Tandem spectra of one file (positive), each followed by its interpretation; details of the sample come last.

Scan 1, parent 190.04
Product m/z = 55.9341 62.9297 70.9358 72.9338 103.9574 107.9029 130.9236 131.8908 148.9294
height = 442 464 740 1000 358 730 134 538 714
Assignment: Likely inorganic or metal-containing ion. Elutes at 0.4 min.

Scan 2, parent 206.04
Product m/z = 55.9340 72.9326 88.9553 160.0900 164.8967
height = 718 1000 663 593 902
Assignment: Likely inorganic or metal-containing ion. A better scan would help confirm this. Elutes at 0.4 min.

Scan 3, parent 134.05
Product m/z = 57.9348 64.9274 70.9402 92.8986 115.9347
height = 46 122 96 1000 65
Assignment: Likely inorganic or metal-containing ion. Elutes at 0.4 min.

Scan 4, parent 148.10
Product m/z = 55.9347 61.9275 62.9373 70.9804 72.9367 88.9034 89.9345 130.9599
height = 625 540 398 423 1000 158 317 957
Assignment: Likely inorganic or metal-containing ion. A better scan would help confirm this. Elutes at 0.4 min.

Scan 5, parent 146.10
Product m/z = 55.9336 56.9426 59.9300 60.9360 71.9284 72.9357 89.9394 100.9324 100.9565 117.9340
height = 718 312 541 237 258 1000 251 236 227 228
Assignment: Likely inorganic or metal-containing ion. Elutes at 0.4 min.

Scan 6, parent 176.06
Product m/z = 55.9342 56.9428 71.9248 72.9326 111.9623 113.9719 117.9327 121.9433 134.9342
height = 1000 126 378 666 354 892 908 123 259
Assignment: Likely inorganic or metal-containing ion. Elutes at 0.4 min.

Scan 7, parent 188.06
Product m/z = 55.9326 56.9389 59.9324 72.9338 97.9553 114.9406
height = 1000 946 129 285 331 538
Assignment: Likely inorganic or metal-containing ion. A better scan would help confirm this. Elutes at 0.4 min.

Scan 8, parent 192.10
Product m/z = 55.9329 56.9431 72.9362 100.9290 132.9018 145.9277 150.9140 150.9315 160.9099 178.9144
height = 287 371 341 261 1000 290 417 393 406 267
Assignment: Likely inorganic or metal-containing ion. The spectrum may be mixed. Elutes at 0.4 min.

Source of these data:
Source: Mus musculus
Mass spectrometer: ABI Sciex 5600 TripleTOF
This injection: material: serum; treatment: PCB126; genotype: wild type; chromatography: Reversed phase; ACQUITY UPLC BEH C18 (100 x 2.1mm,1.7um)
Title: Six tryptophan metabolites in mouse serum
